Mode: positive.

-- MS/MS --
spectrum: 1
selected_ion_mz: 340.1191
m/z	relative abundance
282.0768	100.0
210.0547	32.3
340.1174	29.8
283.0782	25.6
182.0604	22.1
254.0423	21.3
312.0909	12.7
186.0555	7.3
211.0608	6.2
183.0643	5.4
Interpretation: Tentative composition C19H18NO5+. RT = 3.3 min.
Fragment ions: 340.1174 C19H18NO5+ precursor | 312.0909 C17H14NO5+ (C2H4 lost) | 282.0768 C16H12NO4+ (C3H6O lost) | 254.0423 C14H8NO4+ (C5H10O lost) | 210.0547 C13H8NO2+ | 186.0555 C11H8NO2+ | 182.0604 C12H8NO+

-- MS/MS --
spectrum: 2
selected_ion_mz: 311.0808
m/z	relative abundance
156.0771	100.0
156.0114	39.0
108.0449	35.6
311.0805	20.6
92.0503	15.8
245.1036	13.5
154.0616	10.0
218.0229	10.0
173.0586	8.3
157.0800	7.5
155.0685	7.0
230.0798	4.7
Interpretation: Likely Sulfadimethoxine, COc1cc(NS(=O)(=O)c2ccc(N)cc2)nc(OC)n1 (C12H14N4O4S, [M+H]+). Class: Benzene and substituted derivatives. RT = 3.9 min.
Chance of each structure for C12H14N4O4S [M+H]+: Sulfadimethoxine, COc1cc(NS(=O)(=O)c2ccc(N)cc2)nc(OC)n1 (79%) | sulphamoprine, COc1cc(OC)nc(NS(=O)(=O)c2ccc(N)cc2)n1 (9%) | Sulfadoxine, COc1ncnc(NS(=O)(=O)c2ccc(N)cc2)c1OC (5%) | other (7%)
Fragment ions: 311.0805 C12H15N4O4S+ precursor | 245.1036 C12H13N4O2+ (H2O2S lost) | 218.0229 C6H8N3O4S+ (*S(=O)(=O)Nc1cc(OC)nc(OC)n1) | 156.0771 C6H10N3O2+ (*Nc1cc(OC)nc(OC)n1) | 156.0114 C6H6NO2S+ (*S(=O)(=O)c1ccc(N)cc1) | 154.0616 C6H8N3O2+ (*Nc1cc(OC)nc(OC)n1) | 108.0449 C6H6NO+ | 92.0503 C6H6N+ (*c1ccc(N)cc1)

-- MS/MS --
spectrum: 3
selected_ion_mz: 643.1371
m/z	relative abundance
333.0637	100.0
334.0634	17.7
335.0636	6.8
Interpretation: Tentative composition C24H28N8NaO8S2+. RT = 3.9 min

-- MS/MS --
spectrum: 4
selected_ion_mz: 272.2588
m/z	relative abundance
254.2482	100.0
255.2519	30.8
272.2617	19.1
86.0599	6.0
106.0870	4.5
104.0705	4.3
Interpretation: C16H34NO2+; most likely C16H33NO2 as [M+H]+. No structure assigned. RT = 5.2 min.
Chance of each structure for C16H33NO2 [M+H]+: CCCCCCCCCCCCN1CCOC(O)C1 (in silico) (11%) | other (89%)
Fragment ions: 272.2617 C16H34NO2+ precursor | 254.2482 C16H32NO+ (H2O lost) | 106.0870 C4H12NO2+ | 104.0705 C4H10NO2+ | 86.0599 C4H8NO+

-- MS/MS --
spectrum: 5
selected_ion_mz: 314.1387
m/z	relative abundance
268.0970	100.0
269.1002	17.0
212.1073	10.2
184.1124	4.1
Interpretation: Likely Coumarin 314, CCOC(=O)c1cc2cc3c4c(c2oc1=O)CCCN4CCC3 (C18H19NO4, [M+H]+). Class: Coumarins and derivatives. RT = 5.4 min.
Chance of each structure for C18H19NO4 [M+H]+: Coumarin 314, CCOC(=O)c1cc2cc3c4c(c2oc1=O)CCCN4CCC3 (89%) | other (11%)
Fragment ions: 268.0970 C16H14NO3+ (C2H6O lost) | 212.1073 C14H14NO+ | 184.1124 C13H14N+

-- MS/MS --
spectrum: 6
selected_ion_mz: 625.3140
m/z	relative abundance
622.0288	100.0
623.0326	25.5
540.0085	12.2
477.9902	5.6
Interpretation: Composition C34H50KO8+; not identified further. This ion alone may not settle the call. Much of the strong signal is not assigned to this ion. RT = 7.2 min

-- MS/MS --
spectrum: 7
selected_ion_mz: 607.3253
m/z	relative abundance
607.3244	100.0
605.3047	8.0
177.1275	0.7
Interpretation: Tentative composition C34H48NaO8+. RT = 7.2 min

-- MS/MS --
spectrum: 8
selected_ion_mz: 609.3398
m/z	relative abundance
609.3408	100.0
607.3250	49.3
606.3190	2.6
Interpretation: Tentative composition C34H50NaO8+. This scan alone may not settle the call. RT = 7.3 min

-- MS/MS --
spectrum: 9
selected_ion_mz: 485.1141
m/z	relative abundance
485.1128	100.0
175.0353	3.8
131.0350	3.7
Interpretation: Composition C23H21F3N2NaO3S+; not identified further. This ion alone may not settle the call. RT = 7.6 min

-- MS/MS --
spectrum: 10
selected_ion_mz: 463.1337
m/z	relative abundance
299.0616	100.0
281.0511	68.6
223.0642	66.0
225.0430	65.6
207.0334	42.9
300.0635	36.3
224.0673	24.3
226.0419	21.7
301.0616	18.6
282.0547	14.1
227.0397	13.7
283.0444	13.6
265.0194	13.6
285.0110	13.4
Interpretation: No formula scored well. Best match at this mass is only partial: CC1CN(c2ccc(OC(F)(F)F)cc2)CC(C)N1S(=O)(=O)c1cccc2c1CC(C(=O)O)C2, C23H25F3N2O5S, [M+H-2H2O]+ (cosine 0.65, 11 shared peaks). RT = 7.6 min

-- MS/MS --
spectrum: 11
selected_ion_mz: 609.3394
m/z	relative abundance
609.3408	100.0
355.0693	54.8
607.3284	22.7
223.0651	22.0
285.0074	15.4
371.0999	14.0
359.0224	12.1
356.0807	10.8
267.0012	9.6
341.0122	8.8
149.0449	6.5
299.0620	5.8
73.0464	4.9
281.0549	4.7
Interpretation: Likely siloxane background ion. RT = 8.9 min

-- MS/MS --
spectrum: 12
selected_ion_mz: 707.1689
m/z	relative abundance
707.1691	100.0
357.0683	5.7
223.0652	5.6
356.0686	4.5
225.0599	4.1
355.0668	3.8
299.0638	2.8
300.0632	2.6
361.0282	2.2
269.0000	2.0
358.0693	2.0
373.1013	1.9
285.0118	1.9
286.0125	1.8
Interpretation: Likely siloxane background ion. This scan alone may not settle the call. RT = 9.4 min

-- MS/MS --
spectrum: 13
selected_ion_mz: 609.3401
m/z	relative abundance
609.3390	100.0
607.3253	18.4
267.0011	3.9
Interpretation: Tentative composition C34H50NaO8+. This scan alone may not settle the call. RT = 10.0 min

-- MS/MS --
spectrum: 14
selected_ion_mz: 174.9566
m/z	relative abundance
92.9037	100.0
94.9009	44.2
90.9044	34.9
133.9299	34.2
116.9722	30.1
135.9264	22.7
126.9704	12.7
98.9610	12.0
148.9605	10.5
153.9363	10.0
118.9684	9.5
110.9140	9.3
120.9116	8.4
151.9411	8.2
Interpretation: Likely inorganic or metal-containing ion. RT = 10.9 min

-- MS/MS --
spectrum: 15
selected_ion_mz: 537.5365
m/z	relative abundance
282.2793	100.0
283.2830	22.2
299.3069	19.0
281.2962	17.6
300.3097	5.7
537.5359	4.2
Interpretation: Tentatively N-[2-(hexadecanoylamino)ethyl]hexadecanamide, CCCCCCCCCCCCCCCC(=O)NCCNC(=O)CCCCCCCCCCCCCCC or a related isomer (C34H68N2O2, [M+H]+). Class: Fatty Acyls. RT = 11.2 min.
Chance of each structure for C34H68N2O2 [M+H]+: N-[2-(hexadecanoylamino)ethyl]hexadecanamide, CCCCCCCCCCCCCCCC(=O)NCCNC(=O)CCCCCCCCCCCCCCC (66%) | other (34%)
Fragment ions: 537.5359 C34H69N2O2+ precursor | 299.3069 C18H39N2O+ | 282.2793 C18H36NO+ | 281.2962 C18H37N2+

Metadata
Acquired on: maXis
Method: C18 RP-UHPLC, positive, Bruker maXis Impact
Run type: standard
Material: standard mix
Dataset: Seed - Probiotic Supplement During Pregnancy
